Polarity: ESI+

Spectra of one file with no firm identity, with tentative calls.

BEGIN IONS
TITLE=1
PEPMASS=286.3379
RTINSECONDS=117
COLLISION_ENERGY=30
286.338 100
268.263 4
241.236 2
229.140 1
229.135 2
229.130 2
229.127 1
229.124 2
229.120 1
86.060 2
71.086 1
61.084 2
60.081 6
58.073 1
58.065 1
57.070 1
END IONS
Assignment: Tentative composition C19H42N+. The selected precursor is its M+2 isotope peak.

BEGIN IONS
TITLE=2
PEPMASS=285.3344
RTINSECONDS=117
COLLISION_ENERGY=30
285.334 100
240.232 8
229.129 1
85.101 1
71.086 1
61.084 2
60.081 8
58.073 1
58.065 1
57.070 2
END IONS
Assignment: C19H42N+; most likely C19H42N as [M]+. No structure assigned. Likely class: Organonitrogen compounds. The selected precursor is its M+1 isotope peak.

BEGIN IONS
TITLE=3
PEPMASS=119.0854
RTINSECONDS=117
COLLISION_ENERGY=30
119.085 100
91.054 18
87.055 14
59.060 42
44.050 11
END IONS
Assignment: Tentative composition C9H11+.

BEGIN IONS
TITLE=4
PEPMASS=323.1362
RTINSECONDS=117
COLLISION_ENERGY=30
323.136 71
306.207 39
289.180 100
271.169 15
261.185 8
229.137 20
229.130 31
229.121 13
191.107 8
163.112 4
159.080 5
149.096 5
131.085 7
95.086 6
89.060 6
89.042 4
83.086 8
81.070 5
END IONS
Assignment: Fragments with one fitting formula: 149.096 C10H13O+, 131.085 C10H11+, 95.086 C7H11+, 89.060 C4H9O2+, 83.086 C6H11+.

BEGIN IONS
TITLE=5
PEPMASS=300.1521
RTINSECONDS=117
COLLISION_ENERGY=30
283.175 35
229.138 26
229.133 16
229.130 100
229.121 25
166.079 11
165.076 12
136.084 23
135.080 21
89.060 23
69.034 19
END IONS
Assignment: Composition C15H23O6+; not identified further. The selected precursor is its M+1 isotope peak.

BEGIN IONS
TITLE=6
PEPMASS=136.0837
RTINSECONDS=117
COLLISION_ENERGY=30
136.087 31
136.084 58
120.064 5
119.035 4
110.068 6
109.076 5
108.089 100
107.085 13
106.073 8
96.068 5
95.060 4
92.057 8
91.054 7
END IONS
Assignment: Composition C9H11O+; not identified further. The selected precursor is its M+1 isotope peak.

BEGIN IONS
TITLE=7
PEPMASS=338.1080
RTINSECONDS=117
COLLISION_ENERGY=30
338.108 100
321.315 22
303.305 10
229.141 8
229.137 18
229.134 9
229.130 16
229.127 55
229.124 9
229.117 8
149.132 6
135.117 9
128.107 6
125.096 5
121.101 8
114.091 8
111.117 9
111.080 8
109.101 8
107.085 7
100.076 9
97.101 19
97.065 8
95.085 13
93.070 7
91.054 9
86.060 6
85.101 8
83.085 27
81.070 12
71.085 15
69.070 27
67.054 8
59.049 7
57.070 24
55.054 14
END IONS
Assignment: Fragments with one fitting formula: 135.117 C10H15+, 128.107 C7H14NO+, 125.096 C8H13O+, 121.101 C9H13+, 114.091 C6H12NO+, 111.117 C8H15+, 111.080 C7H11O+, 109.101 C8H13+, 107.085 C8H11+, 100.076 C5H10NO+, 97.101 C7H13+, 97.065 C6H9O+, 95.085 C7H11+, 93.070 C7H9+, 91.054 C7H7+, 86.060 C4H8NO+, 85.101 C6H13+, 83.085 C6H11+, 81.070 C6H9+, 71.085 C5H11+, 69.070 C5H9+, 67.054 C5H7+, 59.049 C3H7O+, 57.070 C4H9+, 55.054 C4H7+.

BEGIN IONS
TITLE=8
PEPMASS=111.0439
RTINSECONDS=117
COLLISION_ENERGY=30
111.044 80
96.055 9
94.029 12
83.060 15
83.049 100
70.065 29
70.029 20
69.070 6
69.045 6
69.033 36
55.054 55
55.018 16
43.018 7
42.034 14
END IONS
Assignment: Neutral losses: CO to 83.049, C2H2O to 69.033. Fragments with one fitting formula: 83.049 C5H7O+, 70.029 C3H4NO+, 69.045 C3H5N2+, 69.033 C4H5O+, 55.054 C4H7+, 55.018 C3H3O+, 43.018 C2H3O+, 42.034 C2H4N+.

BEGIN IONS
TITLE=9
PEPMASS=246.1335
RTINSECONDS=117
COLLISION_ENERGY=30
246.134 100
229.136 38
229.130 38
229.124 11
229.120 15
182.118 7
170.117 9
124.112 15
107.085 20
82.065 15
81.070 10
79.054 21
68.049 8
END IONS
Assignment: Neutral losses: CH2O2 + H2O to 182.118. Fragments with one fitting formula: 170.117 C9H16NO2+, 124.112 C8H14N+, 107.085 C8H11+, 82.065 C5H8N+, 81.070 C6H9+, 79.054 C6H7+, 68.049 C4H6N+.

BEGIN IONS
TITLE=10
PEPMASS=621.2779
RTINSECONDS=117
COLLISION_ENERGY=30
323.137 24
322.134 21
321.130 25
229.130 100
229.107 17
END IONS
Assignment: Tentative composition C30H44NaO12+. The selected precursor is its M+2 isotope peak.

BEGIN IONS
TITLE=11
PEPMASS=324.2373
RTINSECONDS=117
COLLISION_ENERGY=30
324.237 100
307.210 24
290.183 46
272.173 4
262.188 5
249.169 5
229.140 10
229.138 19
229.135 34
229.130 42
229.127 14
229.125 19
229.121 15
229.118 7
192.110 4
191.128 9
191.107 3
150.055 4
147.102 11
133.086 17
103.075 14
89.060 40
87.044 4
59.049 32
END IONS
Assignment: Neutral losses: NH3 to 307.210. Fragments with one fitting formula: 147.102 C7H15O3+, 133.086 C6H13O3+, 103.075 C5H11O2+, 89.060 C4H9O2+, 87.044 C4H7O2+, 59.049 C3H7O+.

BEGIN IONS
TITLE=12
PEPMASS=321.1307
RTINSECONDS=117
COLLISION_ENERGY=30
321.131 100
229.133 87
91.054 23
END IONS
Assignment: Composition C15H22NaO6+; not identified further. Another ion of the same compound would help confirm this.

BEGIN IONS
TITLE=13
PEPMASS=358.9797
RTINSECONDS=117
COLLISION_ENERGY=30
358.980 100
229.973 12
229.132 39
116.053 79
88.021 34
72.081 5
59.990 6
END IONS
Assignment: Reads as aluminium adduct ion (AlC15H8O7S+).

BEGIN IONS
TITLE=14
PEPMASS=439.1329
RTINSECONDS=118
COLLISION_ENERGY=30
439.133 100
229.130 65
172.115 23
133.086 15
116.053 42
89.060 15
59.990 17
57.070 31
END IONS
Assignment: Fragments with one fitting formula: 133.086 C6H13O3+, 89.060 C4H9O2+, 57.070 C4H9+. Formula candidates: C23H23N2O5S+ (score 0.10, explains 100%).

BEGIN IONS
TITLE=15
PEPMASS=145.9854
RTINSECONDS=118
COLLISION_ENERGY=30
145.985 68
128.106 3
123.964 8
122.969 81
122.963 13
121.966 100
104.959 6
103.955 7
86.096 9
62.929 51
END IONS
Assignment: Reads as inorganic or metal-containing ion.

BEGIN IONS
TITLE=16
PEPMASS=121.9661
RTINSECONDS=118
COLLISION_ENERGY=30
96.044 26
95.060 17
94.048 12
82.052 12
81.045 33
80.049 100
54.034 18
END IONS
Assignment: Unknown.
